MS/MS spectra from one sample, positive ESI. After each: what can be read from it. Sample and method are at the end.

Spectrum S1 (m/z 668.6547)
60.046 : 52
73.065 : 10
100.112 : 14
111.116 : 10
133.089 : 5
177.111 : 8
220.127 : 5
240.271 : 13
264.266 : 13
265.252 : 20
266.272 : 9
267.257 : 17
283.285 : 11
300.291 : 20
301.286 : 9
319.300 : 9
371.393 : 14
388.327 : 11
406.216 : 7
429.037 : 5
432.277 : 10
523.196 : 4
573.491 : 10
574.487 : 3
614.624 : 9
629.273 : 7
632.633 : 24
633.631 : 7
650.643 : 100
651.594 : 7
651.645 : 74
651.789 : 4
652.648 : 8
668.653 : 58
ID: Tentatively the lipid Cer 42:0;O3 (C42H85NO4, [M+H]+). Eluted at 1554 s.

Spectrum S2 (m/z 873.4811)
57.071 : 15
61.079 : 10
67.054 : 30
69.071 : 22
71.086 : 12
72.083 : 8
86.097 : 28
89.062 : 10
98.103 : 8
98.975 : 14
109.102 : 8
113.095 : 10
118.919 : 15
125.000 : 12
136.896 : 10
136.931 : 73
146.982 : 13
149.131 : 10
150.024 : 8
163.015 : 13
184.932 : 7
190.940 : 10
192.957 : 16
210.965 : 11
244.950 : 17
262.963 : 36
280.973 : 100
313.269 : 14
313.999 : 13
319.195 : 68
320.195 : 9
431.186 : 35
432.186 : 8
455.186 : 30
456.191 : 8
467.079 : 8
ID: Fragments with one fitting formula: 71.086 C5H11+, 67.054 C5H7+. No confident formula. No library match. Eluted at 1558 s.

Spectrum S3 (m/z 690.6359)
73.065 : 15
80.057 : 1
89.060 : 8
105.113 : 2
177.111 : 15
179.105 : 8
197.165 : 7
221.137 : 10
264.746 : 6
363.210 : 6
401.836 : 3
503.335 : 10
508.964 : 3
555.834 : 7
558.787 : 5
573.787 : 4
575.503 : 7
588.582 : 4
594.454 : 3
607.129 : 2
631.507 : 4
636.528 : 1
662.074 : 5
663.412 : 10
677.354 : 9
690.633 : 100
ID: Ion formula probably C42H85NNaO4+. Another ion of the same compound would help confirm this. Eluted at 1558 s.

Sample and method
Sample origin: Tolypocladium inflatum
Mass spectrometer: 6545 Q-TOF LC/MS
Preparation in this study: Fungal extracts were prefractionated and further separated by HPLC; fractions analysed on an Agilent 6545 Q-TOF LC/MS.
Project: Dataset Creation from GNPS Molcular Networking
